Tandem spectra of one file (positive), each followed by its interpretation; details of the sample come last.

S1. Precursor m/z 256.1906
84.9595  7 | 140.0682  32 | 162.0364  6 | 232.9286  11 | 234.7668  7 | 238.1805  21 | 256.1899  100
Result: Composition C14H26NO3+; not identified further. A better scan would help confirm this. Retention time: 129 s.

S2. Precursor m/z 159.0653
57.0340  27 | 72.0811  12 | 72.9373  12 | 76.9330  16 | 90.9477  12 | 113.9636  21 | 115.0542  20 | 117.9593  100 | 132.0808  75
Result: Ion formula probably C7H11O4+. A better scan would help confirm this. Some main peaks are unassigned, so the spectrum may be mixed. Retention time: 133 s.

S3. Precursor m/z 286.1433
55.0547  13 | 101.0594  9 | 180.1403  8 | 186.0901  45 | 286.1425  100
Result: Composition C17H20NO3+; not identified further. A better scan would help confirm this. Retention time: 133 s.

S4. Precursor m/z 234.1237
55.1896  4 | 59.1132  4 | 97.4275  4 | 216.1129  48 (C12H14N3O+ (H2O lost)) | 234.1236  100 (C12H16N3O2+ precursor)
Result: C12H16N3O2+; most likely C12H15N3O2 as [M+H]+. No structure assigned. A better scan would help confirm this. Confidence 0.84. Retention time: 136 s.

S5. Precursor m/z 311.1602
70.0656  3 (C4H8N+) | 86.0964  2 (C5H12N+) | 101.0600  3 (C5H9O2+) | 118.0304  2 | 193.0965  8 (C10H13N2O2+) | 211.1073  15 (C10H15N2O3+) | 311.1600  100 (C15H23N2O5+ precursor)
Result: Ion formula probably C15H23N2O5+. A better scan would help confirm this. Confidence 0.70. Retention time: 138 s.

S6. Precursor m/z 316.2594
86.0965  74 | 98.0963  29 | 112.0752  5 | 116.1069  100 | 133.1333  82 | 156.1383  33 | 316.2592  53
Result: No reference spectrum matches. Ranked ion formulas (unconfirmed): C16H34N3O3+ (score 0.75, explains 100%). Top candidate: [M+H]+ of C16H33N3O3. If C16H34N3O3+: main product ions: 156.1383 C9H18NO+, 133.1333 C6H17N2O+, 116.1069 C6H14NO+, 112.0752 C6H10NO+, 98.0963 C6H12N+, 86.0965 C5H12N+. Retention time: 140 s.

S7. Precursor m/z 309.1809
55.0545  3 (C4H7+) | 84.0806  2 (C5H10N+) | 101.0597  5 (C5H9O2+) | 131.1406  2 | 161.0446  2 | 209.1277  28 (C11H17N2O2+) | 276.9961  3 | 283.8402  2 | 309.1805  100 (C16H25N2O4+ precursor)
Result: Ion formula probably C16H25N2O4+. Confidence 0.58. Retention time: 140 s.

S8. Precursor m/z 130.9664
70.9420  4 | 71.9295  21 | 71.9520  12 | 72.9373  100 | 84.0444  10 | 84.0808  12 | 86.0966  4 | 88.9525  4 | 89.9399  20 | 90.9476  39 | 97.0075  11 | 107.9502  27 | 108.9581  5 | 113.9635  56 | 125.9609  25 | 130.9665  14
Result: Reads as inorganic or metal-containing ion. Confidence 0.80. Retention time: 141 s.

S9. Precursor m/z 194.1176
58.0656  20 (C3H8N+) | 71.9519  6 | 107.0489  3 (C7H7O+ (C4H9NO lost)) | 121.0645  11 (C8H9O+ (C3H7NO lost)) | 133.1008  3 (C10H13+ (CH3NO2 lost)) | 135.0439  68 (C8H7O2+ (C3H9N lost)) | 194.1173  100 (C11H16NO2+ precursor)
Result: Tentatively (4-carboxyphenyl)methyl-trimethylazanium, C[N+](C)(C)Cc1ccc(C(=O)O)cc1 (C11H16NO2, [M]+). Confidence 0.56. Retention time: 142 s.
Chance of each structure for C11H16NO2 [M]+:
(4-carboxyphenyl)methyl-trimethylazanium, C[N+](C)(C)Cc1ccc(C(=O)O)cc1: 0.56
(3-carboxyphenyl)methyl-trimethylazanium, C[N+](C)(C)Cc1cccc(C(=O)O)c1: 0.06
something else: 0.38

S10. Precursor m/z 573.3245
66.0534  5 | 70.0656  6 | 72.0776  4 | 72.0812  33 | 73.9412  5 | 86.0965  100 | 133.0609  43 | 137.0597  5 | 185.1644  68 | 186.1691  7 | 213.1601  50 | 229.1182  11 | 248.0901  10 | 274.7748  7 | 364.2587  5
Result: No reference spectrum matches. No confident formula. Small ions: 86.0965 C5H12N+, 72.0812 C4H10N+, 70.0656 C4H8N+. Retention time: 144 s.

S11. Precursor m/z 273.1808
210.1487  8 (C12H20NO2+ (CH5NO2 lost)) | 219.1493  10 (C13H19N2O+ (3 H2O lost)) | 255.1131  14 | 255.1706  14 (C13H23N2O3+ (H2O lost)) | 273.1805  100 (C13H25N2O4+ precursor)
Result: Ion formula probably C13H25N2O4+. A better scan would help confirm this. Confidence 0.70. Retention time: 145 s.
Chance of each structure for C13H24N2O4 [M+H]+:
1,3-bis(2-hydroxybutyl)-5,5-dimethylimidazolidine-2,4-dione, CCC(O)CN1C(=O)N(CC(O)CC)C(C)(C)C1=O: 0.14
CCCN=C1NC2C(CC(C(C)(C)O)C(O)C2O)O1: 0.03
something else: 0.83

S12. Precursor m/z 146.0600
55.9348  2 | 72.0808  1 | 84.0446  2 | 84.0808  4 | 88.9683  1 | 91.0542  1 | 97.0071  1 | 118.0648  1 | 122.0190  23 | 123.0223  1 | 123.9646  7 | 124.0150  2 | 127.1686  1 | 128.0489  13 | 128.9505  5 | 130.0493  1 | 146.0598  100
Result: Composition C9H8NO+; not identified further. Retention time: 146 s.

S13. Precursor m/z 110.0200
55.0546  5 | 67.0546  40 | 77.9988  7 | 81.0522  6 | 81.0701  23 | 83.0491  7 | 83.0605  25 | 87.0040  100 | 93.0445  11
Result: Likely magnesium adduct ion: MgC2H4N3O+. A better scan would help confirm this. Confidence 0.90. Retention time: 146 s.

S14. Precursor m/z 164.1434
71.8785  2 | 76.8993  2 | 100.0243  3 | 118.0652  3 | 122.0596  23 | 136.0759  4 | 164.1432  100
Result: Ion formula probably C11H18N+. A better scan would help confirm this. Retention time: 150 s.

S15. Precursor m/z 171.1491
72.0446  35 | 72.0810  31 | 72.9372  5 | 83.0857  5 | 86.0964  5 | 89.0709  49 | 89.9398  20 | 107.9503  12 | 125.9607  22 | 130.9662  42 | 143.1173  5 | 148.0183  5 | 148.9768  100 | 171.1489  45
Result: Ion formula probably C9H19N2O+. Some main peaks are unassigned, so the spectrum may be mixed. Retention time: 152 s.

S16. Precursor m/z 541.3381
84.0808  6 (C5H10N+) | 98.0962  6 (C6H12N+) | 107.0492  4 (C7H7O+) | 112.1120  29 (C7H14N+) | 129.1384  21 (C7H17N2+) | 153.1023  4 (C8H13N2O+) | 155.1189  4 | 191.0700  100 (C11H11O3+) | 234.8080  4 | 248.1274  7 (C14H18NO3+) | 319.2007  5 (C18H27N2O3+) | 333.3574  4 | 377.2553  7 (C20H33N4O3+) | 384.4430  5 | 541.3372  44 (C30H45N4O5+ precursor)
Result: C30H45N4O5+; most likely C30H44N4O5 as [M+H]+. No structure assigned. Confidence 0.88. Retention time: 152 s.

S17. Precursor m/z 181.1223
56.9652  25 | 93.0699  9 (C7H9+ (C4H8O2 lost)) | 97.9914  14 | 107.0852  7 (C8H11+ (C3H6O2 lost)) | 116.0019  4 | 116.9715  46 | 121.1010  100 (C9H13+ (C2H4O2 lost)) | 122.0961  4 | 122.1043  6 | 135.1167  22 (C10H15+ (CH2O2 lost)) | 136.0755  5 | 140.0679  16 | 140.9518  5 | 142.0362  5 | 163.1115  7 (C11H15O+ (H2O lost)) | 181.1217  6 (C11H17O2+ precursor)
Result: C11H17O2+; most likely C11H16O2 as [M+H]+. No structure assigned. Confidence 0.82. Retention time: 153 s.
Chance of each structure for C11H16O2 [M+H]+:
Dihydroactinidiolide, CC1(C)CCCC2(C)OC(=O)C=C12: 0.30
5,6,7a-trimethyl-3,3a,4,7-tetrahydro-1-benzofuran-2-one, CC1=C(C)CC2(C)OC(=O)CC2C1: 0.08
O=C1CC2CCCC3CCCC32O1: 0.05
6,6,8-trimethyl-2-oxabicyclo[3.3.1]non-7-en-3-one, CC1=CC(C)(C)C2CC(=O)OC1C2: 0.04
7-oxatricyclo[4.3.3.01,6]dodecan-8-one, O=C1CC23CCCCC2(CCC3)O1: 0.03
something else: 0.50

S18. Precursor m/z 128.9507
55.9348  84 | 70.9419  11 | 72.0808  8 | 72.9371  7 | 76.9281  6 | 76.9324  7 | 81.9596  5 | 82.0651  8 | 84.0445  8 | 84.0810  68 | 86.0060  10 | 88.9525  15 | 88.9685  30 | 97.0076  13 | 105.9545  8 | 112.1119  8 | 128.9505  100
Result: Reads as inorganic or metal-containing ion. Confidence 0.80. Retention time: 154 s.

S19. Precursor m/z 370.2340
86.0965  10 (C5H12N+) | 95.0602  7 (C5H7N2+) | 110.0712  52 (C5H8N3+) | 156.0765  30 (C6H10N3O2+) | 273.7861  6 | 282.0122  7 | 282.7016  7 | 324.2304  10 | 370.2334  100 (C18H32N3O5+ precursor)
Result: Ion formula probably C18H32N3O5+. Confidence 0.84. Retention time: 154 s.

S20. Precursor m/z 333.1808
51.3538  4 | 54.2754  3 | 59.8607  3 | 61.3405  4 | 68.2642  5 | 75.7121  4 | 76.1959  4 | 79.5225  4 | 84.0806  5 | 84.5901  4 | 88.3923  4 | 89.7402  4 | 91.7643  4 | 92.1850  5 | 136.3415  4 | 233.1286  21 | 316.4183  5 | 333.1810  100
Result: Ion formula probably C18H25N2O4+. Retention time: 155 s.

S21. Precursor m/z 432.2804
84.0807  7 | 86.0963  10 | 89.0596  100 (C4H9O2+ from *CCOCCO) | 133.0858  73 (C6H13O3+ from *CCOCCOCCO) | 177.1113  13 (C8H17O4+ from *CCOCCOCCOCCO) | 275.6993  8
Result: Likely Nonaethylene glycol, OCCOCCOCCOCCOCCOCCOCCOCCOCCO (C18H38O10, [M+NH4]+). Confidence 0.85. Retention time: 157 s.
Chance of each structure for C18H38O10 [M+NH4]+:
Nonaethylene glycol, OCCOCCOCCOCCOCCOCCOCCOCCOCCO: 0.85
something else: 0.15

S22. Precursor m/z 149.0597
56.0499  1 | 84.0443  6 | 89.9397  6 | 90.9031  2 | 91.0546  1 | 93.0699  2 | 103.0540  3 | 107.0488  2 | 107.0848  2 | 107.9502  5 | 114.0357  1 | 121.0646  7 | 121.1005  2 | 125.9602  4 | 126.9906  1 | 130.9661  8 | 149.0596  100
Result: Ion formula probably C9H9O2+. Possibly formed in the source. Retention time: 158 s.

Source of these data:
Organism: Rattus
Acquired on: Q Exactive
Preparation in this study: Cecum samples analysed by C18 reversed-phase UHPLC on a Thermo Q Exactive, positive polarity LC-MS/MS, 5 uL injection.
Material: cecum
Method: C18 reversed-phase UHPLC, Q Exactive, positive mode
Data set: SEED - Rat Cecum
Keywords: SEED, CMI, rat, cecum
